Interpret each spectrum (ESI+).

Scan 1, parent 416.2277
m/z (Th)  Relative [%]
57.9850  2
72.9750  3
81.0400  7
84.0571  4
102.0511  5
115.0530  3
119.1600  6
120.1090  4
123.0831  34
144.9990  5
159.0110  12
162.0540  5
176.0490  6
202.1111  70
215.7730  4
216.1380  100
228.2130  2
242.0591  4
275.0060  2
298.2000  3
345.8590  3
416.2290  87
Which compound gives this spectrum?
Ion formula C20H34NO8+; adduct and structure open. This scan alone may not settle the call. RT = 558 s

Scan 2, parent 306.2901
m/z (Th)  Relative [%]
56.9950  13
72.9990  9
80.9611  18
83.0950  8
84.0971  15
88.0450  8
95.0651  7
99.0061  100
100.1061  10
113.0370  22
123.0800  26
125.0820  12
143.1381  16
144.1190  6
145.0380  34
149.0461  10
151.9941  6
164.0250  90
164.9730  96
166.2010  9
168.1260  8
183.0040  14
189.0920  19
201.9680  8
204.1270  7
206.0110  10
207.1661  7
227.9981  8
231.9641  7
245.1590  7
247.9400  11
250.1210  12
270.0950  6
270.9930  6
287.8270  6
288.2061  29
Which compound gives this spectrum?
No confident formula. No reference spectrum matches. RT = 559 s

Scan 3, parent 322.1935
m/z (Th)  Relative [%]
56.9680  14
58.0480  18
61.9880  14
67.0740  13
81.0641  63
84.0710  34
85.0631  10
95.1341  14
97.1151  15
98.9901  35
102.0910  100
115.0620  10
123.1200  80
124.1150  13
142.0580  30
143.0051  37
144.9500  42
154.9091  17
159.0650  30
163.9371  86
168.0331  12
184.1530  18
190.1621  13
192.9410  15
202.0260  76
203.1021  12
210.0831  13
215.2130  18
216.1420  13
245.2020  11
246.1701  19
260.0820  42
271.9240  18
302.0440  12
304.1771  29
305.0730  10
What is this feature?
No confident formula. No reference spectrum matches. RT = 559 s

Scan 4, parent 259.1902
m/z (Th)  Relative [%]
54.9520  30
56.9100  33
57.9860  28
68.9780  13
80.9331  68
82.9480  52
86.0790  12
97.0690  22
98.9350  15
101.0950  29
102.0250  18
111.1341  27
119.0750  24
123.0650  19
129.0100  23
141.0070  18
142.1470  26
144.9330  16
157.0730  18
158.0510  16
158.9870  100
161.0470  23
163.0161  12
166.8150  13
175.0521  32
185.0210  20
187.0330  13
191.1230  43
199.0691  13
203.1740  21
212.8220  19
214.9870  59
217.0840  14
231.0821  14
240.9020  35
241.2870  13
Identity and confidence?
No confident formula. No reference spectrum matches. RT = 560 s

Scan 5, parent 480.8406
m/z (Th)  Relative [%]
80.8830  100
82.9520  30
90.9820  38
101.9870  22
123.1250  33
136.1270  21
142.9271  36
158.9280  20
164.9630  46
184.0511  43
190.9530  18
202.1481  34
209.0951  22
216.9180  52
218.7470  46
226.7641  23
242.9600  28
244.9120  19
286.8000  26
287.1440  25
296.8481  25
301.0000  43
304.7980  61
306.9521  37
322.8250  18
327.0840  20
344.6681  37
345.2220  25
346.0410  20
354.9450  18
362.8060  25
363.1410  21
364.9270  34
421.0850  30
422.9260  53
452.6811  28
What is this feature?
Likely inorganic or metal-containing ion. RT = 559 s

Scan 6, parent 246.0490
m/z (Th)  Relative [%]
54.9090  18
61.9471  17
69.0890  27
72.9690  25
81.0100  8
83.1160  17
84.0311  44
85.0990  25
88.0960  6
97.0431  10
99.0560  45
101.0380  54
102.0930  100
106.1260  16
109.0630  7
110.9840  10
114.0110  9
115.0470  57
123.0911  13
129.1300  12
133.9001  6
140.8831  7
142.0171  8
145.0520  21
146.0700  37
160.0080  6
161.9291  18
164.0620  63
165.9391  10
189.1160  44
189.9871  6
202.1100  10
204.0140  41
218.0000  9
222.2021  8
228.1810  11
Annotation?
No confident formula. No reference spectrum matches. RT = 561 s

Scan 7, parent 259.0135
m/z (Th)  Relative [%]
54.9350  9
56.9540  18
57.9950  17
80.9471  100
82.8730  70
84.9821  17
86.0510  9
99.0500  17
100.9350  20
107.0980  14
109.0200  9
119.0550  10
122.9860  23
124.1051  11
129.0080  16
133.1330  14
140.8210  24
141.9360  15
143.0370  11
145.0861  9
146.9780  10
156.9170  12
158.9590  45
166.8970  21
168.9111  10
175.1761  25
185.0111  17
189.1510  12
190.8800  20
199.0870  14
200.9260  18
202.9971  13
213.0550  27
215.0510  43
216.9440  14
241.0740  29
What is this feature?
No confident formula. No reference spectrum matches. RT = 558 s

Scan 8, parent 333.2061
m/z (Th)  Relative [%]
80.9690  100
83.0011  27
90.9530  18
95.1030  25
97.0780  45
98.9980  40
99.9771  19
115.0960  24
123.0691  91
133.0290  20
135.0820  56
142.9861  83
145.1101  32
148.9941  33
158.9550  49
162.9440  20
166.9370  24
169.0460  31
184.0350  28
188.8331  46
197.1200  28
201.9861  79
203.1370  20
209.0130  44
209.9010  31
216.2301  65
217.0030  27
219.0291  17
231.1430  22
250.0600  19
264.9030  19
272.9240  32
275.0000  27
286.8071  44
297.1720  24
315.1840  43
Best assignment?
Ion formula probably C20H29O4+. Some main peaks are unassigned, so the spectrum may be mixed. RT = 557 s

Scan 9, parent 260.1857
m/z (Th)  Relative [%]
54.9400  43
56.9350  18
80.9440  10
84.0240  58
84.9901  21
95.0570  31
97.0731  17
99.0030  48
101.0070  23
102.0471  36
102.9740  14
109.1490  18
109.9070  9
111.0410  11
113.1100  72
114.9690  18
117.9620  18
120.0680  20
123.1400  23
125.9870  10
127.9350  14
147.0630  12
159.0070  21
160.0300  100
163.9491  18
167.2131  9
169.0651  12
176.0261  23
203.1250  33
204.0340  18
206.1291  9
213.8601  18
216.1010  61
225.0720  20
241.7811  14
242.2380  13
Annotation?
Ion formula probably C13H26NO4+. Some main peaks are unassigned, so the spectrum may be mixed. RT = 561 s

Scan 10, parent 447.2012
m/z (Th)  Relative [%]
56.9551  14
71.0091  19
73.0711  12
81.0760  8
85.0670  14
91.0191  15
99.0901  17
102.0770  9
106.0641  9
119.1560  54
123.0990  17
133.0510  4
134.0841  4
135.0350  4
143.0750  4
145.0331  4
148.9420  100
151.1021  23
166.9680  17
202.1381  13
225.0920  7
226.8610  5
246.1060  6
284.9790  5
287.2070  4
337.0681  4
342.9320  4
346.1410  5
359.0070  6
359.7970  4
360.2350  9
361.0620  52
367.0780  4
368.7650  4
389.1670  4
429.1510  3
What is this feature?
Ion formula probably C24H31O8+. This scan alone may not settle the call. Some main peaks are unassigned, so the spectrum may be mixed. RT = 560 s

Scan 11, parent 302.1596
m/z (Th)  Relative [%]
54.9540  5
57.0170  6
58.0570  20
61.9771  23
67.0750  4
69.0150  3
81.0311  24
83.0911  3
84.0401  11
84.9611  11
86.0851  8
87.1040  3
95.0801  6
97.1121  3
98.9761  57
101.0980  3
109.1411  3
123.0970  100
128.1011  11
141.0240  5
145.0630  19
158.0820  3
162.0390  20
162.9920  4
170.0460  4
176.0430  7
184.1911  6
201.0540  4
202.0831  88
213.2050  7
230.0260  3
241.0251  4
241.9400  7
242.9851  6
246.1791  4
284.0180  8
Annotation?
Ion formula C14H24NO6+; adduct and structure open. This scan alone may not settle the call. RT = 559 s

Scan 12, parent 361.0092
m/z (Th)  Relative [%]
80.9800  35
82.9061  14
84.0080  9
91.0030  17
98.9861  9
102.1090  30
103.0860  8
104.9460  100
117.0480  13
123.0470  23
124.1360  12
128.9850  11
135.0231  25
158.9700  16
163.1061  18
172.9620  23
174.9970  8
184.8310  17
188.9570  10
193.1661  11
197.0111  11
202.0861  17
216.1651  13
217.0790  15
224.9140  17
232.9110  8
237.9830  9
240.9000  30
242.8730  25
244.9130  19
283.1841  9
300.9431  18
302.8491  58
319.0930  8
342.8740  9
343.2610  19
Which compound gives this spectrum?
Likely inorganic or metal-containing ion. This scan alone may not settle the call. RT = 558 s

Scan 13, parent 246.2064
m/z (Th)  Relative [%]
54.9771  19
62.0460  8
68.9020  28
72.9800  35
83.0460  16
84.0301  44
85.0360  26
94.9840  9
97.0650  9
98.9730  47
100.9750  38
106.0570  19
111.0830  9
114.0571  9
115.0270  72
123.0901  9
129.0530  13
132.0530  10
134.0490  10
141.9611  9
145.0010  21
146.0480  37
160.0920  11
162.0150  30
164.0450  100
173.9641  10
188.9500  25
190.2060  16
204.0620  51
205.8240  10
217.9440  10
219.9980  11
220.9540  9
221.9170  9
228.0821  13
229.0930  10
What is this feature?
Ion formula probably C13H28NO3+. Some main peaks are unassigned, so the spectrum may be mixed. RT = 560 s

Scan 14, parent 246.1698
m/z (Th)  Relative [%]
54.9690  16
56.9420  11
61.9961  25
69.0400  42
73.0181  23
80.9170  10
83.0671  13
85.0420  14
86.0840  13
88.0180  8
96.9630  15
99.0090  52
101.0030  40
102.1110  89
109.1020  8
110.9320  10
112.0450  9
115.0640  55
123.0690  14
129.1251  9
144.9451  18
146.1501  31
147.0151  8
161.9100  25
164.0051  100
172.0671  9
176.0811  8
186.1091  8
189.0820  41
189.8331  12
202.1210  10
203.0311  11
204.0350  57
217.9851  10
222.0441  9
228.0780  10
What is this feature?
Ion formula probably C12H24NO4+. Some main peaks are unassigned, so the spectrum may be mixed. RT = 559 s

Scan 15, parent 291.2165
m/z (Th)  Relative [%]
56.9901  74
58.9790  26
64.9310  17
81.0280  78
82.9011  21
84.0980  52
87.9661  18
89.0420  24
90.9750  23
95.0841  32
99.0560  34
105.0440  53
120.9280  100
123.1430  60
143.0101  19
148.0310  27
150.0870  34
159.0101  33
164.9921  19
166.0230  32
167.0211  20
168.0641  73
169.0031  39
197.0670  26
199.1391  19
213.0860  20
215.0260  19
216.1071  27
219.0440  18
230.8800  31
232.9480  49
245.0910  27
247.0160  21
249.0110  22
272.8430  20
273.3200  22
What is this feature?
No confident formula. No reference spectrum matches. RT = 559 s

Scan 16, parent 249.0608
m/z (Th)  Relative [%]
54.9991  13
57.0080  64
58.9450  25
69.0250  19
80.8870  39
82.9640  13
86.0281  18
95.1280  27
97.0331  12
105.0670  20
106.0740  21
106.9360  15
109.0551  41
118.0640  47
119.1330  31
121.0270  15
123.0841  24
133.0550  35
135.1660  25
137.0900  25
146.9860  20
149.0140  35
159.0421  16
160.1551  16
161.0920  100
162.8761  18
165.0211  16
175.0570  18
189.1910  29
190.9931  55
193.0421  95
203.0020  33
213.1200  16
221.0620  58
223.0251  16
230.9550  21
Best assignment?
No confident formula. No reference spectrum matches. RT = 558 s

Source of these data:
Organism: Homo sapiens
Acquired on: Orbitrap Eclipse
Study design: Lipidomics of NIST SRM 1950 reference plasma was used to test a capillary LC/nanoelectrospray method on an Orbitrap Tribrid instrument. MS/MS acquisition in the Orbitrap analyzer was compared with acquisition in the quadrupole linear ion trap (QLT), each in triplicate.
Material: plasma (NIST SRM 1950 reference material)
Method: MS/MS in quadrupole linear ion trap
Project: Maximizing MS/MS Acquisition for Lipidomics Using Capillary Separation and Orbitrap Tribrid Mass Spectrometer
Keywords: lipidomics, nanoLC, tribrid instrument
